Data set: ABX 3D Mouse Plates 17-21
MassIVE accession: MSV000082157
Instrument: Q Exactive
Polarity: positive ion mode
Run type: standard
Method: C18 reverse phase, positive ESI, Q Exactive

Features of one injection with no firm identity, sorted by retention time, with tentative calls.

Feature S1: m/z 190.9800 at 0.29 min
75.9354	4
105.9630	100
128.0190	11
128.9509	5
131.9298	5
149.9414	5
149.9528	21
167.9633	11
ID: Likely inorganic or metal-containing ion. Confidence 0.80.

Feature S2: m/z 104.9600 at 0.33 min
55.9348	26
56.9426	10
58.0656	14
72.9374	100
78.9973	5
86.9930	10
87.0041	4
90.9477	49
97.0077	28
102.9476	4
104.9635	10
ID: Likely inorganic or metal-containing ion. Confidence 0.80.

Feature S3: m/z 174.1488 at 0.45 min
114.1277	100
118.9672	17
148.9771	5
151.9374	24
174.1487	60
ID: C9H20NO2+; most likely C9H19NO2 as [M+H]+. No structure assigned. Class: Carboxylic acids and derivatives. This scan alone may not settle the call. Confidence 0.83.
Peaks: 114.1277: C7H16N+ loss of C2H4O2; 174.1487: C9H20NO2+ precursor
Candidates for C9H19NO2 [M+H]+, with the chance of each: Imagabalin, CCCC(C)CC(N)CC(=O)O 0.26; other 0.74

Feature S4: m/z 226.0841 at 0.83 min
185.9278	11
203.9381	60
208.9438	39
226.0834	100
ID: Tentative composition C12H13NNaO2+. Another ion of the same compound would help confirm this. Some main peaks are unassigned, so the spectrum may be mixed.

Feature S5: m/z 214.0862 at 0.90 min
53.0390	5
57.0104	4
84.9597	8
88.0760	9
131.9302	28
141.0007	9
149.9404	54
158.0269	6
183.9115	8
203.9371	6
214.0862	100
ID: No confident match or formula.

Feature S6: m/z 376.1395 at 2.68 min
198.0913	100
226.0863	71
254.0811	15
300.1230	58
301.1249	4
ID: C19H22NO7+; most likely C19H21NO7 as [M+H]+. No structure assigned. Confidence 0.90.
Peaks: 198.0913: C13H12NO+; 226.0863: C14H12NO2+; 254.0811: C15H12NO3+; 300.1230: C17H18NO4+ loss of C2H4O3

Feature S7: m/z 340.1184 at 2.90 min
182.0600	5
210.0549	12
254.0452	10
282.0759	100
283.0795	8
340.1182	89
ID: Tentative composition C19H18NO5+. Confidence 0.73.
Peaks: 182.0600: C12H8NO+; 210.0549: C13H8NO2+; 254.0452: C14H8NO4+ loss of C5H10O; 282.0759: C16H12NO4+ loss of C3H6O; 340.1182: C19H18NO5+ precursor

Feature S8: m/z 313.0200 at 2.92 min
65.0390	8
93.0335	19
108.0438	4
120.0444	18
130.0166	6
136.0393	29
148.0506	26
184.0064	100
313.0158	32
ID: No confident match or formula.

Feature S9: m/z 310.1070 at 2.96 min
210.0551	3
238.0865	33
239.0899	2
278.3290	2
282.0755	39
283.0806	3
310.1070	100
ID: Tentative composition C18H16NO4+. Confidence 0.58.
Peaks: 210.0551: C13H8NO2+; 238.0865: C15H12NO2+ loss of C3H4O2; 282.0755: C16H12NO4+ loss of C2H4; 310.1070: C18H16NO4+ precursor

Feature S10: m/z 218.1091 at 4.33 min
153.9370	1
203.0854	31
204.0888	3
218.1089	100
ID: Ranked ion formulas (unconfirmed): C12H13FN3+ 0.47.

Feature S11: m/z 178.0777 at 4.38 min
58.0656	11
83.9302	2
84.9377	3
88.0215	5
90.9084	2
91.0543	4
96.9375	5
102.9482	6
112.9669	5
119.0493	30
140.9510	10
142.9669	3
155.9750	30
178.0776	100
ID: Unknown.

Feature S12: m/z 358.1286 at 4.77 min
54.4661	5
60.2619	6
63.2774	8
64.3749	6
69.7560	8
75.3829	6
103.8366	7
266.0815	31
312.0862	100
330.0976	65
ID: C19H20NO6+; most likely C19H19NO6 as [M+H]+. No structure assigned. Confidence 0.86.
Peaks: 266.0815: C16H12NO3+ loss of C3H8O3; 312.0862: C17H14NO5+ loss of C2H6O; 330.0976: C17H16NO6+ loss of C2H4

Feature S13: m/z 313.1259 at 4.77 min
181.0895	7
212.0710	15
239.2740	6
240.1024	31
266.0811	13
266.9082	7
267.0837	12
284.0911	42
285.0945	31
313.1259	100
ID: Losses from the precursor: C2H4 to 285.0945, C2H6O to 267.0837.

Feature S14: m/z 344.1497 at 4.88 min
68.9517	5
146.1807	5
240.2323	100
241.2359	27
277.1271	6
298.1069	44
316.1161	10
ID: Tentative composition C19H22NO5+. Some main peaks are unassigned, so the spectrum may be mixed.

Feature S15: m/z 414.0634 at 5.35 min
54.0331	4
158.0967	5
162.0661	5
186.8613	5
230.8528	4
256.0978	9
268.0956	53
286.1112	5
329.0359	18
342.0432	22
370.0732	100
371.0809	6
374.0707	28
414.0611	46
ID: Ranked ion formulas (unconfirmed): C20H16NO7S+ 0.22. Losses from the precursor: CO2 to 370.0732.

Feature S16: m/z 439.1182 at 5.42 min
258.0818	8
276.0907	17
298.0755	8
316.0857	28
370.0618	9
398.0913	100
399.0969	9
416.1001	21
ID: Ranked ion formulas (unconfirmed): C19H23N2O8S+ 0.12.

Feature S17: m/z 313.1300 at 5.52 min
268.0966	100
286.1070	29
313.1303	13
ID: Ranked ion formulas (unconfirmed): C16H17N4O3+ 0.71. The first would be C16H16N4O3 as [M+H]+.

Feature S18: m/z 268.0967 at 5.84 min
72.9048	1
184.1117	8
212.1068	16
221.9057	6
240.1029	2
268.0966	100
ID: The ion is C16H14NO3+. Class: Coumarins and derivatives. Confidence 1.00.
Peaks: 184.1117: C13H14N+ loss of C3O3; 212.1068: C14H14NO+ loss of C2O2; 240.1029: C15H14NO2+ loss of CO; 268.0966: C16H14NO3+ precursor
Candidates for C16H15NO4 [M+H-H2O]+, with the chance of each: Coumarin 343, O=C(O)c1cc2cc3c4c(c2oc1=O)CCCN4CCC3 0.30; other 0.70

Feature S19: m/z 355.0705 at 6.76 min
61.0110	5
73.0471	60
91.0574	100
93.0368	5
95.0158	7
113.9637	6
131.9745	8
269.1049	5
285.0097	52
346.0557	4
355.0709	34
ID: Likely siloxane background ion. Confidence 0.95.
